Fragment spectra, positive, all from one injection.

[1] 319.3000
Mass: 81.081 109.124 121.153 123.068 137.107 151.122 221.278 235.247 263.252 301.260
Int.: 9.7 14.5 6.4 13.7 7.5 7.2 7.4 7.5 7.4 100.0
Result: The ion is C22H39O+. This scan alone may not settle the call. Much of the strong signal is not assigned to this ion. It comes off at 724 s.

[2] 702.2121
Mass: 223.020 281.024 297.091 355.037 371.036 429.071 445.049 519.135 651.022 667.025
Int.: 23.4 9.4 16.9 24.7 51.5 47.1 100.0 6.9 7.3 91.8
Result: Likely siloxane background ion. This scan alone may not settle the call. It comes off at 726 s.

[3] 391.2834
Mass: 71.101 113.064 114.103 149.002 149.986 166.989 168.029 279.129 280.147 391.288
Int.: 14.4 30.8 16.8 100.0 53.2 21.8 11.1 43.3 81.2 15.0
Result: Best ion formula, uncertain: C24H39O4+. This scan alone may not settle the call. Much of the strong signal is not assigned to this ion. It comes off at 727 s.

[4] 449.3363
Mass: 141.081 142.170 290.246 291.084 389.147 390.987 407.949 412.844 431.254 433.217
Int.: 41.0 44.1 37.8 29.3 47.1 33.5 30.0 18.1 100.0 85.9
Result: Best ion formula, uncertain: C26H45N2O4+. This scan alone may not settle the call. Much of the strong signal is not assigned to this ion. It comes off at 728 s.

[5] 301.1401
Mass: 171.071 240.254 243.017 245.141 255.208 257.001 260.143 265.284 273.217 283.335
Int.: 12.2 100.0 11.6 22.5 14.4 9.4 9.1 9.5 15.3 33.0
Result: Best ion formula, uncertain: C16H22NaO4+. This scan alone may not settle the call. It comes off at 754 s.

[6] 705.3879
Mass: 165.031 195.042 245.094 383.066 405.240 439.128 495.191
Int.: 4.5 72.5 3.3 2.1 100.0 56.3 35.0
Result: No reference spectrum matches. Formula candidates: C35H63O10P2+ (100% of fragment height). It comes off at 757 s.

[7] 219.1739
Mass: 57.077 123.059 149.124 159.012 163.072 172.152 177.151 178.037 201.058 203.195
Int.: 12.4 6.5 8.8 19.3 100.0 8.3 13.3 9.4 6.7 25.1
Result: Best ion formula, uncertain: C15H23O+. This scan alone may not settle the call. Much of the strong signal is not assigned to this ion. It comes off at 759 s.

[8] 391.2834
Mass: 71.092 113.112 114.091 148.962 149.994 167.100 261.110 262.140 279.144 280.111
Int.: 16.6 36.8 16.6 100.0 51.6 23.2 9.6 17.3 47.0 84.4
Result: Best ion formula, uncertain: C24H39O4+. This scan alone may not settle the call. Much of the strong signal is not assigned to this ion. It comes off at 779 s.

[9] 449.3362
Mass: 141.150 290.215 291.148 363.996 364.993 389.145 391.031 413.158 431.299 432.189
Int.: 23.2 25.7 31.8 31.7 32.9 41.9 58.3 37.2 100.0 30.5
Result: Best ion formula, uncertain: C26H45N2O4+. This scan alone may not settle the call. Much of the strong signal is not assigned to this ion. It comes off at 781 s.

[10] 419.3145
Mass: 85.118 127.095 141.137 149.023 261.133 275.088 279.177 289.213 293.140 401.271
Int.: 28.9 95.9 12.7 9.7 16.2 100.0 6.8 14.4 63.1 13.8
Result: The ion is C26H43O4+. This scan alone may not settle the call. Much of the strong signal is not assigned to this ion. It comes off at 784 s.

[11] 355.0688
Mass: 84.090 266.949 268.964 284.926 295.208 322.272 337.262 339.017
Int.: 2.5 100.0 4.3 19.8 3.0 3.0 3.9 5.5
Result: Likely siloxane background ion. This scan alone may not settle the call. It comes off at 791 s.

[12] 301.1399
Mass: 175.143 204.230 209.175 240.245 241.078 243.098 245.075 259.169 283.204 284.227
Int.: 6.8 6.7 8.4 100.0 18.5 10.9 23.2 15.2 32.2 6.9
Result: The ion is C16H22NaO4+. This ion alone may not settle the call. It comes off at 795 s.

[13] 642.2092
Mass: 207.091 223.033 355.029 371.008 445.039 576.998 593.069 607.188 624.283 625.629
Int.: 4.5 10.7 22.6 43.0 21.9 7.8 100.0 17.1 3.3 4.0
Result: Likely siloxane background ion. This scan alone may not settle the call. It comes off at 798 s.

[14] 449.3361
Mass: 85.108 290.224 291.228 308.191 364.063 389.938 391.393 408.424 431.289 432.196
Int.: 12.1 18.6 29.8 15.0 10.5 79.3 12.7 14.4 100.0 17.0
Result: Best ion formula, uncertain: C26H45N2O4+. This scan alone may not settle the call. Much of the strong signal is not assigned to this ion. It comes off at 806 s.

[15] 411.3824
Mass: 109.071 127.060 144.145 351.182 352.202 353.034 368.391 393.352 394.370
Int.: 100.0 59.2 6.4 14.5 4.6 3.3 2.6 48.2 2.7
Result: The ion is C26H51O3+. This scan alone may not settle the call. Much of the strong signal is not assigned to this ion. It comes off at 820 s.

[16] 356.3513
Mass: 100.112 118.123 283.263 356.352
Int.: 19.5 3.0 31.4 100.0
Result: [M+H]+ of C22H45NO2; probably 2-(diethylamino)ethyl hexadecanoate, CCCCCCCCCCCCCCCC(=O)OCCN(CC)CC or a near isomer. Class: Fatty Acyls. It comes off at 824 s.
Ranked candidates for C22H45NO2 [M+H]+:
  2-(diethylamino)ethyl hexadecanoate, CCCCCCCCCCCCCCCC(=O)OCCN(CC)CC: 0.75
  none of these: 0.25
Peak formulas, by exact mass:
  m/z 356.352 C22H46NO2+ precursor
  m/z 283.263 C18H35O2+ (loss of C4H11N)
  m/z 118.123 C6H16NO+
  m/z 100.112 C6H14N+

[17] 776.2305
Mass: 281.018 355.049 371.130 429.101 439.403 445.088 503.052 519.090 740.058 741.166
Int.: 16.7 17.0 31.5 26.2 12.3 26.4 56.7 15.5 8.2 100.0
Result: Likely siloxane background ion. This scan alone may not settle the call. It comes off at 830 s.

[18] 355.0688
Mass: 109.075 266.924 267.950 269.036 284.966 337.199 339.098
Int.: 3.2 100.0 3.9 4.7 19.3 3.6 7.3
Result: Likely siloxane background ion. This scan alone may not settle the call. It comes off at 835 s.

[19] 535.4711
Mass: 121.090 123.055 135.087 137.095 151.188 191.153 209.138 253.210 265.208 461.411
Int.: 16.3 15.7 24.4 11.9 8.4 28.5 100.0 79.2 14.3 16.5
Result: The ion is C34H63O4+. This scan alone may not settle the call. It comes off at 838 s.

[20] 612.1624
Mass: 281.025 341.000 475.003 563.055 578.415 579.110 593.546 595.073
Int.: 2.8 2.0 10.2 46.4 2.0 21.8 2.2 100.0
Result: Likely siloxane background ion. This scan alone may not settle the call. It comes off at 849 s.

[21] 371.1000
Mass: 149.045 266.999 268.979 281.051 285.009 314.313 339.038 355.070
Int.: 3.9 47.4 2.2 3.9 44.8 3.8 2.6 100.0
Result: Likely siloxane background ion. It comes off at 849 s.

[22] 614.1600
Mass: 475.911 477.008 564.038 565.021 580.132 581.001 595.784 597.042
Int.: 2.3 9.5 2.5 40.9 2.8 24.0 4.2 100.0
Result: Likely siloxane background ion. This scan alone may not settle the call. It comes off at 853 s.

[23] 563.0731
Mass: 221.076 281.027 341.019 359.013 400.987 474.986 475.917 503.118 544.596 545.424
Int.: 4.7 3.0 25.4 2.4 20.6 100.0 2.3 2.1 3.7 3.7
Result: Likely inorganic or metal-containing ion. This scan alone may not settle the call. It comes off at 853 s.

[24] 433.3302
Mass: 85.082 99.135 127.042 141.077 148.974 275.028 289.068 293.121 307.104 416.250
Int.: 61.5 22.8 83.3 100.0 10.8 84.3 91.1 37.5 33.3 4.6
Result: Best ion formula, uncertain: C27H45O4+. This scan alone may not settle the call. Much of the strong signal is not assigned to this ion. It comes off at 855 s.

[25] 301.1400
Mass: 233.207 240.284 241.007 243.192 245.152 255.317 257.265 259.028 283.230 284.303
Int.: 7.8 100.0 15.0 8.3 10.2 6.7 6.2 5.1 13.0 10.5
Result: The ion is C16H22NaO4+. This ion alone may not settle the call. It comes off at 856 s.

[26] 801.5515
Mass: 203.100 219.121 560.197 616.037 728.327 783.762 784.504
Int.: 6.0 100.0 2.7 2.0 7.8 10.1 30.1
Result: Tentatively Irganox 3114, CC(C)(C)c1cc(Cn2c(=O)n(Cc3cc(C(C)(C)C)c(O)c(C(C)(C)C)c3)c(=O)n(Cc3cc(C(C)(C)C)c(O)c(C(C)(C)C)c3)c2=O)cc(C(C)(C)C)c1O (C48H69N3O6, [M+NH4]+). This scan alone may not settle the call. It comes off at 862 s.
Ranked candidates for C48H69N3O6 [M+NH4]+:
  Irganox 3114, CC(C)(C)c1cc(Cn2c(=O)n(Cc3cc(C(C)(C)C)c(O)c(C(C)(C)C)c3)c(=O)n(Cc3cc(C(C)(C)C)c(O)c(C(C)(C)C)c3)c2=O)cc(C(C)(C)C)c1O: 0.57
  none of these: 0.43

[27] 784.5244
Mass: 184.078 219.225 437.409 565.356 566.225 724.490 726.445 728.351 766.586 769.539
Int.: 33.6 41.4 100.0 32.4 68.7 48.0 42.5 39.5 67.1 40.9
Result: Best ion formula, uncertain: C48H70N3O6+. This ion alone may not settle the call. Much of the strong signal is not assigned to this ion. It comes off at 868 s.

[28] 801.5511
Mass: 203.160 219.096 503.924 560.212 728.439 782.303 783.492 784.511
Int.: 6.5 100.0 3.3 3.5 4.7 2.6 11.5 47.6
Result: Best ion formula, uncertain: C48H73N4O6+. This ion alone may not settle the call. It comes off at 882 s.

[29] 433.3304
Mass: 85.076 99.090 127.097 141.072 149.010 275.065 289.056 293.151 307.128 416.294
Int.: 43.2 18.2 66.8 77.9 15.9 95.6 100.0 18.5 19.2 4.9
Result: The ion is C27H45O4+. This scan alone may not settle the call. Much of the strong signal is not assigned to this ion. It comes off at 884 s.

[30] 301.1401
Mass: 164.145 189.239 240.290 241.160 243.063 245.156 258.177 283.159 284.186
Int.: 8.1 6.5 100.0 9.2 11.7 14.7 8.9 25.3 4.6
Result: The ion is C16H22NaO4+. This ion alone may not settle the call. It comes off at 890 s.

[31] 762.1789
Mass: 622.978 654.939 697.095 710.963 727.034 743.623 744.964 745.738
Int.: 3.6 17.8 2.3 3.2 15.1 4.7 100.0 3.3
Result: Likely siloxane background ion. This scan alone may not settle the call. It comes off at 891 s.

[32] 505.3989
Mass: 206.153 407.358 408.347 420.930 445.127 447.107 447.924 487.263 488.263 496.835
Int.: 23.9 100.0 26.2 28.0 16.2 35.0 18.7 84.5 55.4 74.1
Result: Best ion formula, uncertain: C30H53N2O4+. This scan alone may not settle the call. It comes off at 894 s.

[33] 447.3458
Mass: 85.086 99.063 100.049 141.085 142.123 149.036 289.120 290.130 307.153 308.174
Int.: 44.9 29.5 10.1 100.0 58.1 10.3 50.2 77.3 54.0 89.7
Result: Best ion formula, uncertain: C28H47O4+. This scan alone may not settle the call. Much of the strong signal is not assigned to this ion. It comes off at 895 s.

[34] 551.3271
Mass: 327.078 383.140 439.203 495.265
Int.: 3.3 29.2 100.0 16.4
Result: Tentatively bis(2,4-ditert-butylphenyl) phenyl phosphate, CC(C)(C)c1ccc(OP(=O)(Oc2ccccc2)Oc2ccc(C(C)(C)C)cc2C(C)(C)C)c(C(C)(C)C)c1 (C34H47O4P, [M+H]+). Class: Organic phosphoric acids and derivatives. It comes off at 905 s.
Ranked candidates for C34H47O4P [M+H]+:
  bis(2,4-ditert-butylphenyl) phenyl phosphate, CC(C)(C)c1ccc(OP(=O)(Oc2ccccc2)Oc2ccc(C(C)(C)C)cc2C(C)(C)C)c(C(C)(C)C)c1: 0.55
  none of these: 0.45
Peak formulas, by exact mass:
  m/z 495.265 C30H40O4P+ (loss of C4H8)
  m/z 439.203 C26H32O4P+ (loss of C8H16)
  m/z 383.140 C22H24O4P+ (loss of C12H24)

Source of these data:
Species: Homo sapiens
Mass spectrometer: LTQ Velos ETD
This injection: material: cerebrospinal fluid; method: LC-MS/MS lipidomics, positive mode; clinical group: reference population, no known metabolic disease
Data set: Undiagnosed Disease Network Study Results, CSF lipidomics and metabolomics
